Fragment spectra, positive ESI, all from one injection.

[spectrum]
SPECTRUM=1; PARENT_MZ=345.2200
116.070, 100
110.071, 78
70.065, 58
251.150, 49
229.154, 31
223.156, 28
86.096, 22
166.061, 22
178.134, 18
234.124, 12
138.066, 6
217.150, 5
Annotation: Low-mass fragments fit 116.070 C5H10NO2+, 86.096 C5H12N+, 70.065 C4H8N+. tR 5.7 min.

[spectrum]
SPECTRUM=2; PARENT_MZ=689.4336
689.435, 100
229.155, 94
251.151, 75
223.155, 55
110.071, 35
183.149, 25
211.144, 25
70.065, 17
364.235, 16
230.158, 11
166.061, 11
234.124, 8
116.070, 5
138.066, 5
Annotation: Tentatively CC(C)CC(N)C(=O)NC(Cc1cnc[nH]1)C(=O)NC(CC(C)C)C(=O)N1CCCC1C(=O)NC(CC(C)C)C(=O)N1CCCC1C(=O)O or a related isomer (C34H56N8O7, [M+H]+). Class: Polypeptides. Confidence 0.63. tR 5.7 min.
Ranked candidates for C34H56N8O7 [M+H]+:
  CC(C)CC(N)C(=O)NC(Cc1cnc[nH]1)C(=O)NC(CC(C)C)C(=O)N1CCCC1C(=O)NC(CC(C)C)C(=O)N1CCCC1C(=O)O 63%
  something else 37%
Peak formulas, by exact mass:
  689.435: C34H57N8O7+ precursor
  234.124: C12H16N3O2+
  229.155: C11H21N2O3+
  211.144: C11H19N2O2+
  183.149: C10H19N2O+
  166.061: C7H8N3O2+
  138.066: C6H8N3O+
  116.070: C5H10NO2+
  110.071: C5H8N3+
  70.065: C4H8N+

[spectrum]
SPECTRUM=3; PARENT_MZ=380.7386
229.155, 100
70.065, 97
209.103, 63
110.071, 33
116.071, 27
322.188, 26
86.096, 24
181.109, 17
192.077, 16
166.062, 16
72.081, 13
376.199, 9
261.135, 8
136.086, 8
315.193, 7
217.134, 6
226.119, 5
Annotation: Low-mass fragments fit 116.071 C5H10NO2+, 86.096 C5H12N+, 72.081 C4H10N+, 70.065 C4H8N+. tR 5.7 min.

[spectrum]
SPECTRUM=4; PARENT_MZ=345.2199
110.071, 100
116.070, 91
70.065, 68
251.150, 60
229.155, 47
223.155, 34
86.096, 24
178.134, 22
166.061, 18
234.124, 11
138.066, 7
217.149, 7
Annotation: Low-mass fragments fit 116.070 C5H10NO2+, 86.096 C5H12N+, 70.065 C4H8N+. tR 5.7 min.

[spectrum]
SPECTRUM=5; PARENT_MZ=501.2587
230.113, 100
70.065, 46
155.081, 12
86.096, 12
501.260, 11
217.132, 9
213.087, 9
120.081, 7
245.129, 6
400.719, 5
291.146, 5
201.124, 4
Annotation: Low-mass fragments fit 86.096 C5H12N+, 70.065 C4H8N+. tR 5.7 min.

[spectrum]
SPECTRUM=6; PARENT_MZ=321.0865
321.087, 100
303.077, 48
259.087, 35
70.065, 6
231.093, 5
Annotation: Ion C18H13N2O4+, likely [M+H]+ of C18H12N2O4; structure open. A better scan would help confirm this. Confidence 0.84. tR 5.7 min.
Peak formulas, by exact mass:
  321.087: C18H13N2O4+ precursor
  303.077: C18H11N2O3+
  259.087: C17H11N2O+
  231.093: C16H11N2+

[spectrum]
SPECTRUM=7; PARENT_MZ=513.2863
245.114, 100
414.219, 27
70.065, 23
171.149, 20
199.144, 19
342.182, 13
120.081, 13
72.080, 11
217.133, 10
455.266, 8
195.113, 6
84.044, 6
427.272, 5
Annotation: Best ion formula, uncertain: C26H37N6O5+. This spectrum alone may not be enough to confirm it. Confidence 0.61. tR 5.7 min.
Ranked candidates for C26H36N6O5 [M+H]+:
  Angiotensin I/II (5-8), CCC(C)C(N)C(=O)NC(Cc1cnc[nH]1)C(=O)N1CCCC1C(=O)NC(Cc1ccccc1)C(=O)O 29%
  CC(C)CC(N)C(=O)NC(Cc1cnc[nH]1)C(=O)N1CCCC1C(=O)NC(Cc1ccccc1)C(=O)O (in silico) 3%
  something else 68%
Peak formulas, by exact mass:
  455.266: C25H35N4O4+
  427.272: C24H35N4O3+
  217.133: C13H17N2O+
  199.144: C10H19N2O2+
  195.113: C10H15N2O2+
  171.149: C9H19N2O+
  120.081: C8H10N+
  84.044: C4H6NO+
  72.080: C4H10N+
  70.065: C4H8N+

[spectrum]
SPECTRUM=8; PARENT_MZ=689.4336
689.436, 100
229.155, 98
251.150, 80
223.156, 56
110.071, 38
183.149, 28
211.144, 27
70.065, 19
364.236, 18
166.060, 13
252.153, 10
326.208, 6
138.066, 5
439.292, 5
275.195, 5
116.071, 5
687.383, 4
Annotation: Tentatively CC(C)CC(N)C(=O)NC(Cc1cnc[nH]1)C(=O)NC(CC(C)C)C(=O)N1CCCC1C(=O)NC(CC(C)C)C(=O)N1CCCC1C(=O)O or a related isomer (C34H56N8O7, [M+H]+). Class: Polypeptides. Confidence 0.63. tR 5.7 min.
Ranked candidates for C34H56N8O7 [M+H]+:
  CC(C)CC(N)C(=O)NC(Cc1cnc[nH]1)C(=O)NC(CC(C)C)C(=O)N1CCCC1C(=O)NC(CC(C)C)C(=O)N1CCCC1C(=O)O 63%
  something else 37%
Peak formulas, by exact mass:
  689.436: C34H57N8O7+ precursor
  229.155: C11H21N2O3+
  211.144: C11H19N2O2+
  183.149: C10H19N2O+
  166.060: C7H8N3O2+
  138.066: C6H8N3O+
  116.071: C5H10NO2+
  110.071: C5H8N3+
  70.065: C4H8N+

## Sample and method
Organism: Burkholderia cenocepacia
MS platform: impact II
Preparation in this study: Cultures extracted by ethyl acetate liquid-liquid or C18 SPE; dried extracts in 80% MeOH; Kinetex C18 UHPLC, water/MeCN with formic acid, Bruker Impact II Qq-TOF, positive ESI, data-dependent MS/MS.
Run details: time: 24 h; dose: 30 uM; medium: LB; strain: C5424; extract: C18 solid-phase extraction
Project: Burkholderia trimethoprim SCFM2vsLB
